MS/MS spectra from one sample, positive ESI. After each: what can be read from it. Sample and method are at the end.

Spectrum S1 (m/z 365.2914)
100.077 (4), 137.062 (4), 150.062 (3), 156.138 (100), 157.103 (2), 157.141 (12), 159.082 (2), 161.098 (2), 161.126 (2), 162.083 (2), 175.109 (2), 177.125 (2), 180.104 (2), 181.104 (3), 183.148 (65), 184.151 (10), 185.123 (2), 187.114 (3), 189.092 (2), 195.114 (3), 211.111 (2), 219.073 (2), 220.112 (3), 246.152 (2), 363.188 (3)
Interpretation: Tentative composition C20H37N4O2+. Another ion of the same compound would help confirm this. (p = 0.79). Retention 3.5 min.
Peaks: 156.138: C9H18NO+; 183.148: C10H19N2O+ (loss of C10H18N2O)

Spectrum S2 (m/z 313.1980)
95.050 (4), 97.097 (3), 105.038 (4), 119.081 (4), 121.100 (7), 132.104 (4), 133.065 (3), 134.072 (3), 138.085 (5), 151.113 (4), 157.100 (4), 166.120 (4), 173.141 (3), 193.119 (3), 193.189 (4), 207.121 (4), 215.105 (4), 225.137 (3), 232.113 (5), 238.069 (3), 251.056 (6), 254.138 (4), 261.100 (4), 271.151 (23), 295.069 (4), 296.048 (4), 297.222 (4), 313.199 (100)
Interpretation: Mass differences fit C3H6 to 271.151. Fragments with one fitting formula: 157.100 C12H13+, 119.081 C4H11N2O2+. No formula scored well. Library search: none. Retention 4.4 min.

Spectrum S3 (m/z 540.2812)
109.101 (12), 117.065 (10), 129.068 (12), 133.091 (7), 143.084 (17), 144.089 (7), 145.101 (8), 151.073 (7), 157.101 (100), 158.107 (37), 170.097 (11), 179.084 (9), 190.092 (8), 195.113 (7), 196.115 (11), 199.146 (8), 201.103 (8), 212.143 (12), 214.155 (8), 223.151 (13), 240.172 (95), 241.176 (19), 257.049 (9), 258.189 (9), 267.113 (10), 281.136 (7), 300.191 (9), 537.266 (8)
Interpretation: Tentative composition C27H42NO10+. This scan alone may not settle the call. (p = 0.81). Retention 5.4 min.
Peaks: 109.101: C8H13+; 145.101: C11H13+; 157.101: C12H13+; 170.097: C12H12N+; 212.143: C15H18N+; 257.049: C7H13O10+

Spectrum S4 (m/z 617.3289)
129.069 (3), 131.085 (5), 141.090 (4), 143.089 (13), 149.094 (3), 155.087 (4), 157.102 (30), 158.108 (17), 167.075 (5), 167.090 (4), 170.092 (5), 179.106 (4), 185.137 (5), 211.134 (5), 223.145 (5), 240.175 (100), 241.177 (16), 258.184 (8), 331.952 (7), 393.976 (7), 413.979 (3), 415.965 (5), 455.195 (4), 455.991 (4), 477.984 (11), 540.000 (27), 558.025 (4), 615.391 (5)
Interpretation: Fragments with one fitting formula: 157.102 C12H13+, 131.085 C10H11+. No formula scored well. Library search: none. Retention 5.4 min.

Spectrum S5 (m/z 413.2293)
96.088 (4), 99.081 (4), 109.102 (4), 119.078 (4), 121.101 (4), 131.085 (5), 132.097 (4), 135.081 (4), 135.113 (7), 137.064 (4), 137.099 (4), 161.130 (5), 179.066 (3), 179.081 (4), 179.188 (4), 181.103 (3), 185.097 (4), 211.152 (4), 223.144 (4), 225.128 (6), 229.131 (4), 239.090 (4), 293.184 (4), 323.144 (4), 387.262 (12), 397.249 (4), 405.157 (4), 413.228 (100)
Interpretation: Tentative composition C23H34NaO5+. Retention 5.8 min.

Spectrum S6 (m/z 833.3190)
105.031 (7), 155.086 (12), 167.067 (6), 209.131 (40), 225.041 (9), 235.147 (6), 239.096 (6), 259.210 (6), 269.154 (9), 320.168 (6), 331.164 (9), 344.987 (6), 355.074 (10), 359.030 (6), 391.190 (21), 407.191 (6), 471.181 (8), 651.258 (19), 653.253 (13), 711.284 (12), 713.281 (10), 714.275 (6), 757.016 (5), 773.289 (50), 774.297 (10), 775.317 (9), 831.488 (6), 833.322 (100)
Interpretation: Tentative composition C39H54NaO18+. (p = 0.59). Retention 5.9 min.
Peaks: 105.031: C5H6NaO+; 155.086: C12H11+; 167.067: C7H12NaO3+; 235.147: C18H19+; 269.154: C18H21O2+; 391.190: C25H27O4+; 407.191: C18H31O10+; 471.181: C20H32NaO11+; 653.253: C33H42NaO12+ (loss of C6H12O6); 714.275: C33H46O17+•; 833.322: C39H54NaO18+ precursor

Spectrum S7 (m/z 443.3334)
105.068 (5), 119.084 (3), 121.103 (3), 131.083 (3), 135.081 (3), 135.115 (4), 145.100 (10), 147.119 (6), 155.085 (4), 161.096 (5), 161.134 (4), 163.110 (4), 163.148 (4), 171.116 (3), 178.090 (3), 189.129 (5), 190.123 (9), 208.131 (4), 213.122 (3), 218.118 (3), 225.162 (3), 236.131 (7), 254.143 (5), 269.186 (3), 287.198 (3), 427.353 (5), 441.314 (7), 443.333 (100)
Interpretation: Fragments with one fitting formula: 163.148 C12H19+, 155.085 C12H11+, 135.081 C9H11O+. No formula scored well. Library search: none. Retention 6.7 min.

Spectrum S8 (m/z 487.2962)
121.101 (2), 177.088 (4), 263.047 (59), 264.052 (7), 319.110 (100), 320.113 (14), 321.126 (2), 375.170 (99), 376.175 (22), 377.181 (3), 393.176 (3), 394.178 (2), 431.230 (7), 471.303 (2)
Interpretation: Tentatively CC(C)(C)c1cc2c(c(C(C)(C)C)c1)OP(=O)(O)Oc1c(cc(C(C)(C)C)cc1C(C)(C)C)C2 (C29H43O4P, [M+H]+). (p = 0.52). Retention 6.7 min.
Ranked candidates for C29H43O4P [M+H]+: CC(C)(C)c1cc2c(c(C(C)(C)C)c1)OP(=O)(O)Oc1c(cc(C(C)(C)C)cc1C(C)(C)C)C2: 52%; CC(C)(C)c1ccc2c(C(C)(C)C)c1Cc1c(C(C)(C)C)ccc(c1C(C)(C)C)OP(=O)(O)O2: 4%; COP1(=O)Oc2c(cc(C(C)(C)C)cc2C(C)(C)C)-c2cc(C(C)(C)C)cc(C(C)(C)C)c2O1: 4%; CC(C)(C)c1cc2c(c(C(C)(C)C)c1)Cc1c(cc(C(C)(C)C)cc1C(C)(C)C)OP(=O)(O)O2: 4%; other: 36%
Peaks: 263.047: C13H12O4P+; 319.110: C17H20O4P+ (loss of C12H24); 375.170: C21H28O4P+ (loss of C8H16)

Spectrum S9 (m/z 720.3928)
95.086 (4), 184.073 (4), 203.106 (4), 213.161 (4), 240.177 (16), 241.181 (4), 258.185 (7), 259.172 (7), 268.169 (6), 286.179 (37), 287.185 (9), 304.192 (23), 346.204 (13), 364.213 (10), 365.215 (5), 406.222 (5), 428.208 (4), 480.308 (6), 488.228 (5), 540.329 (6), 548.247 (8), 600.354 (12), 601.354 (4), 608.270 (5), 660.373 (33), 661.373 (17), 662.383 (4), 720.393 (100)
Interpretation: Mass differences fit C2H4O2 to 660.373, C6H12O6 to 540.329. Fragments with one fitting formula: 95.086 C7H11+. No formula scored well. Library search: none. Retention 7.0 min.

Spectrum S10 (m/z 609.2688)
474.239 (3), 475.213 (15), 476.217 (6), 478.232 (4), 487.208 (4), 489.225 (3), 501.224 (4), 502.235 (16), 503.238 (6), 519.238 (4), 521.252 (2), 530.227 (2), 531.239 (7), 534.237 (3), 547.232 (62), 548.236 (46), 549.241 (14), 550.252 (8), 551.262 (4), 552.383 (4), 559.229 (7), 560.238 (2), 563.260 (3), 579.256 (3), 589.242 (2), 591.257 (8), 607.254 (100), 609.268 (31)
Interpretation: Tentative composition C35H37N4O6+. This scan alone may not settle the call. Retention 7.3 min.

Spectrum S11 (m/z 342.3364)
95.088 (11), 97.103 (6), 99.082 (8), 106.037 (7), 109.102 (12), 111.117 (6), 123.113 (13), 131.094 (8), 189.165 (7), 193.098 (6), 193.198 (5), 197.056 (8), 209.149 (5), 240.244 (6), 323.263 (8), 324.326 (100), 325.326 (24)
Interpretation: Likely formula C21H43NO2 ([M+H]+, ion C21H44NO2+). (p = 0.76). Retention 7.7 min.
Peaks: 109.102: C8H13+; 111.117: C8H15+; 324.326: C21H42NO+ (loss of H2O)

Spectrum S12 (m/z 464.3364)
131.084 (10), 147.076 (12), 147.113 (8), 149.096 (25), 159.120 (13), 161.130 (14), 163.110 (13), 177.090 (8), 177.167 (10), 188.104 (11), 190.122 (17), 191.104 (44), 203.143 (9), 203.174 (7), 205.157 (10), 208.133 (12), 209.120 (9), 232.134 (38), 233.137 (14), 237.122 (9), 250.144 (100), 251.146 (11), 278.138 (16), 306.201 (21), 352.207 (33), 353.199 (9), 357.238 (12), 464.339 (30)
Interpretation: Tentative composition C27H46NO5+. Retention 7.9 min.

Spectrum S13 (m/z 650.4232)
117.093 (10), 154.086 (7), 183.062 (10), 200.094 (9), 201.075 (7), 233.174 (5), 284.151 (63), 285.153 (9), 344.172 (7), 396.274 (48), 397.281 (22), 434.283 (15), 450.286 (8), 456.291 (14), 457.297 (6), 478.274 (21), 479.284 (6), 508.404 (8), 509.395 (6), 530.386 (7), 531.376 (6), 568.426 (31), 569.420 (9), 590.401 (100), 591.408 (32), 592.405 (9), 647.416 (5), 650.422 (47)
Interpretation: Likely formula C34H61NO9 ([M+Na]+, ion C34H61NNaO9+). (p = 0.85). Retention 8.1 min.
Peaks: 154.086: C8H12NO2+; 183.062: C7H12NaO4+; 201.075: C9H13O5+; 233.174: C12H25O4+; 396.274: C22H38NO5+; 397.281: C19H41O8+; 450.286: C25H40NO6+; 456.291: C22H43NNaO7+ (loss of C12H18O2); 509.395: C32H54NaO3+ (loss of C2H7NO6); 530.386: C32H52NO5+ (loss of C2H9NaO4); 590.401: C32H57NNaO7+ (loss of C2H4O2); 591.408: C32H58NNaO7+•; 650.422: C34H61NNaO9+ precursor

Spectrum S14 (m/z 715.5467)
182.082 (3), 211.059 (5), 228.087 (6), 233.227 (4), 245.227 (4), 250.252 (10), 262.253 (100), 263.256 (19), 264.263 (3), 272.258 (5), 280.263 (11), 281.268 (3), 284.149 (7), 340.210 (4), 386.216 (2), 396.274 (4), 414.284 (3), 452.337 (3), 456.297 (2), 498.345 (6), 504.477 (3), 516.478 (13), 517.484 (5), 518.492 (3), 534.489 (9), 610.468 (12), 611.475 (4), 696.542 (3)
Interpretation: Ranked ion formulas (unconfirmed): C39H75N2O9+ 0.44. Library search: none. Retention 8.6 min.

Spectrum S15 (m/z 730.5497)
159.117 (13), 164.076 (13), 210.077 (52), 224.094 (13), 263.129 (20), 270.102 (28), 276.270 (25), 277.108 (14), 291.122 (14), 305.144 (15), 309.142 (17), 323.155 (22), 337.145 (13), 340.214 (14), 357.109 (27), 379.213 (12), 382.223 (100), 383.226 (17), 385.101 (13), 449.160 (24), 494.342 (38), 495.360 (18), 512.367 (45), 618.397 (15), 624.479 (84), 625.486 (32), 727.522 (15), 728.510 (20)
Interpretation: Fragments with one fitting formula: 159.117 C12H15+. No formula scored well. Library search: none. Retention 8.9 min.

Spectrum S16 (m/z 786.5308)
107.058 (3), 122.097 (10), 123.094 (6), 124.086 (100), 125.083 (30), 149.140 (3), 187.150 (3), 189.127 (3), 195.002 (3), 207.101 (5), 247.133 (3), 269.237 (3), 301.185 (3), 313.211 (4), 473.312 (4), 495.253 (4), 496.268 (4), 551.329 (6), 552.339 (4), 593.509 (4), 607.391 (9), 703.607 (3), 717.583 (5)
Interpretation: Fragments with one fitting formula: 124.086 C6H10N3+, 122.097 C8H12N+. No formula scored well. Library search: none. Retention 10.3 min.

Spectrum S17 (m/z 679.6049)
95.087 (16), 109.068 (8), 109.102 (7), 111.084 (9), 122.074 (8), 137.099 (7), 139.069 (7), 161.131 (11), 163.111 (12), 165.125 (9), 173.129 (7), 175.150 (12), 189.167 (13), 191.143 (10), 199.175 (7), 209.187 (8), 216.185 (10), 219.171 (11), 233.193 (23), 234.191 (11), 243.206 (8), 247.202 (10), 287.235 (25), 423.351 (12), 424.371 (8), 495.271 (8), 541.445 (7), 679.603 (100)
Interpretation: Tentative composition C46H79O3+. This scan alone may not settle the call. Retention 10.6 min.

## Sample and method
Organism: Atta texana
Mass spectrometer: maXis
Study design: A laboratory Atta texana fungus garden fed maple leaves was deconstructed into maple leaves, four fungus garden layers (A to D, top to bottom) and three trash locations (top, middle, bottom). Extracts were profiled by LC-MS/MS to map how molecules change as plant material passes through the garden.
Run details: extract: dichloromethane-methanol (2:1); material: fungus garden; method: C18 reversed phase LC, maXis Q-TOF, ESI positive; setting: fungus garden layer D
Project: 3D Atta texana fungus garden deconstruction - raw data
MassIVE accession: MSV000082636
